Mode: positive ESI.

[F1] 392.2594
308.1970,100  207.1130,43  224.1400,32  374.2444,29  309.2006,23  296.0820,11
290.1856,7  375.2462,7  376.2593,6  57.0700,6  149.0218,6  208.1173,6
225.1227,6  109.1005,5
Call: Likely formula C21H33N3O4 ([M+H]+, ion C21H34N3O4+). A better scan would help confirm this. Observed at 37.0 min.
Peak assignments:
57.0700 C4H9+
109.1005 C8H13+
207.1130 C11H15N2O2+ (loss of C10H19NO2)
224.1400 C11H18N3O2+ (loss of C10H16O2)
225.1227 C11H17N2O3+ (loss of C10H17NO)
290.1856 C16H24N3O2+ (loss of C5H10O2)
308.1970 C16H26N3O3+ (loss of C5H8O)
374.2444 C21H32N3O3+ (loss of H2O)

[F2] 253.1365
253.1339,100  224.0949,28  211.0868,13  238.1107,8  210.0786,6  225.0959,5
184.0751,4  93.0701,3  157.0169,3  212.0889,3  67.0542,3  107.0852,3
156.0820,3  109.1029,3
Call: Tentative composition C16H17N2O+. Observed at 37.1 min.
Peak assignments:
67.0542 C5H7+ (loss of C11H10N2O)
93.0701 C7H9+ (loss of C9H8N2O)
107.0852 C8H11+ (loss of C8H6N2O)
184.0751 C12H10NO+ (loss of C4H7N)
210.0786 C13H10N2O+•
211.0868 C13H11N2O+ (loss of C3H6)
224.0949 C14H12N2O+•
238.1107 C15H14N2O+•
253.1339 precursor

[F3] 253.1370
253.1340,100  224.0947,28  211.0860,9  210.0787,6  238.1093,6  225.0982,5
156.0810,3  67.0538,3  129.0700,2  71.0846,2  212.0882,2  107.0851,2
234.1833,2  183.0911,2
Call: Low-mass fragments fit 107.0851 C8H11+, 67.0538 C5H7+. Tentative formulas, best first: C16H17N2O+ (55% of fragment height). Observed at 37.2 min.

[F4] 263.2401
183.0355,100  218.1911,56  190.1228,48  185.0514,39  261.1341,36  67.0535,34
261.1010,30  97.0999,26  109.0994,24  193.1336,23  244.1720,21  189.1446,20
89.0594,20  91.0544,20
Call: No annotation. Observed at 37.2 min.

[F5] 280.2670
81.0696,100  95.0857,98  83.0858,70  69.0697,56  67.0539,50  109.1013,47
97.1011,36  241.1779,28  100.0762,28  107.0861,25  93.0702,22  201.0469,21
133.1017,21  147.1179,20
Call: Ion formula C18H34NO+; adduct and structure open. Class: Fatty Acyls. Observed at 37.2 min.
Peak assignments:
67.0539 C5H7+
69.0697 C5H9+
81.0696 C6H9+ (loss of C12H25NO)
83.0858 C6H11+ (loss of C12H23NO)
93.0702 C7H9+ (loss of C11H25NO)
95.0857 C7H11+ (loss of C11H23NO)
97.1011 C7H13+ (loss of C11H21NO)
100.0762 C5H10NO+ (loss of C13H24)
107.0861 C8H11+ (loss of C10H23NO)
109.1013 C8H13+ (loss of C10H21NO)
133.1017 C10H13+ (loss of C8H21NO)
147.1179 C11H15+ (loss of C7H19NO)

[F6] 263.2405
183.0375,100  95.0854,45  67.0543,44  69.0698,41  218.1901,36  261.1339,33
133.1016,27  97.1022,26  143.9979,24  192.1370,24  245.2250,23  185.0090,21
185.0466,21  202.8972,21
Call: Unknown. Observed at 37.2 min.

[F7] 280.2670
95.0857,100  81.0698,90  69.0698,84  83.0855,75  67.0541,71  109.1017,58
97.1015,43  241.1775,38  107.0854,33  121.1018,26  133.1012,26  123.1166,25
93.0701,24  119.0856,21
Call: Ion formula C18H34NO+; adduct and structure open. Class: Fatty Acyls. Observed at 37.2 min.
Peak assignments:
67.0541 C5H7+
69.0698 C5H9+
81.0698 C6H9+ (loss of C12H25NO)
83.0855 C6H11+ (loss of C12H23NO)
93.0701 C7H9+ (loss of C11H25NO)
95.0857 C7H11+ (loss of C11H23NO)
97.1015 C7H13+ (loss of C11H21NO)
107.0854 C8H11+ (loss of C10H23NO)
109.1017 C8H13+ (loss of C10H21NO)
119.0856 C9H11+ (loss of C9H23NO)
121.1018 C9H13+ (loss of C9H21NO)
123.1166 C9H15+ (loss of C9H19NO)
133.1012 C10H13+ (loss of C8H21NO)

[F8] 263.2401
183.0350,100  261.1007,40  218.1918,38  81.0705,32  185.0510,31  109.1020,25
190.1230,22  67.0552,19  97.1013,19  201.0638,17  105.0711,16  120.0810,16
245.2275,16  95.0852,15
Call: Losses from the precursor: H2O to 245.2275. Observed at 37.2 min.

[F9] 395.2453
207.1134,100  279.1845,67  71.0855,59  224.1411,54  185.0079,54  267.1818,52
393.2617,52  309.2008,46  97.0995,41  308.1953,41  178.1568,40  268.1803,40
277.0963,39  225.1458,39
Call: Low-mass fragments fit 71.0855 C5H11+. Observed at 37.2 min.

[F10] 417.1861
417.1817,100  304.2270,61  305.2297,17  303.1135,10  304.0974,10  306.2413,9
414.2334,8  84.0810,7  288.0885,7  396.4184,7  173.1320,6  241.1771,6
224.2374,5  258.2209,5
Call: Low-mass fragments fit 173.1320 C13H17+, 84.0810 C5H10N+. Observed at 37.3 min.

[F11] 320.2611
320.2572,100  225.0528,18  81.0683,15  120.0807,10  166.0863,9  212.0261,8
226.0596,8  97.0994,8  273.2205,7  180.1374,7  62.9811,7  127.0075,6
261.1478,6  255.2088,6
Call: Tentative composition C20H34NO2+. Observed at 37.3 min.

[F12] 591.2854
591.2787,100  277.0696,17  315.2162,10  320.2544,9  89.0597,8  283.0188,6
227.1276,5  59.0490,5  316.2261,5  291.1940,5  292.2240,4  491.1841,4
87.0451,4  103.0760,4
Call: Low-mass fragments fit 103.0760 C5H11O2+, 89.0597 C4H9O2+, 59.0490 C3H7O+. Possible markers: 89.0597 (polyethylene glycol unit). Observed at 37.4 min.

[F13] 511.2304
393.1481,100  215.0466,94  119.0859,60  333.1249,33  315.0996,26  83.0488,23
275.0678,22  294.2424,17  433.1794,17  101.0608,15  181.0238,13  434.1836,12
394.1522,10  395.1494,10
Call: Tentative composition C29H36O6P+. Observed at 37.5 min.
Peak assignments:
83.0488 C5H7O+
101.0608 C5H9O2+
119.0859 C9H11+
215.0466 C9H12O4P+
275.0678 C11H16O6P+
315.0996 C14H20O6P+ (loss of C15H16)
333.1249 C18H22O4P+ (loss of C11H14O2)
433.1794 C23H30O6P+ (loss of C6H6)
Candidates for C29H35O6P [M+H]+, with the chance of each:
CC(C)(c1ccccc1)c1ccc(OP2(=O)OCC(CO)(CO)CO2)c(C(C)(C)c2ccccc2)c1 (in silico): 10%
something else: 90%

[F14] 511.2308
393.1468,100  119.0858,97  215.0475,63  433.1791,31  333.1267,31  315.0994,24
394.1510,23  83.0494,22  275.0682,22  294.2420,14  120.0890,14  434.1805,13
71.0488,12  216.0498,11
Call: Tentative composition C29H36O6P+. Observed at 37.5 min.
Peak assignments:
71.0488 C4H7O+
83.0494 C5H7O+
119.0858 C9H11+
215.0475 C9H12O4P+
275.0682 C11H16O6P+
315.0994 C14H20O6P+ (loss of C15H16)
333.1267 C18H22O4P+ (loss of C11H14O2)
393.1468 C20H26O6P+ (loss of C9H10)
433.1791 C23H30O6P+ (loss of C6H6)
Candidates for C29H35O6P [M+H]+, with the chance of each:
CC(C)(c1ccccc1)c1ccc(OP2(=O)OCC(CO)(CO)CO2)c(C(C)(C)c2ccccc2)c1 (in silico): 10%
something else: 90%

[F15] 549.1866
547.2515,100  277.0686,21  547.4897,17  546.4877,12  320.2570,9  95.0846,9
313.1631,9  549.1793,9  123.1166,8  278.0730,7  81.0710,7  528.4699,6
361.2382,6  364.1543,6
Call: Low-mass fragments fit 123.1166 C9H15+. Observed at 37.6 min.

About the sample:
Mass spectrometer: maXis
Study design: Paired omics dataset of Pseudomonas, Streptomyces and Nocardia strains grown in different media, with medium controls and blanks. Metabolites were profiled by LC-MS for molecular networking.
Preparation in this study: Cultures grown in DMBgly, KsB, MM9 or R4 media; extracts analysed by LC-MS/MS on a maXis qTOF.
Run type: medium control
Medium: MM9
Study: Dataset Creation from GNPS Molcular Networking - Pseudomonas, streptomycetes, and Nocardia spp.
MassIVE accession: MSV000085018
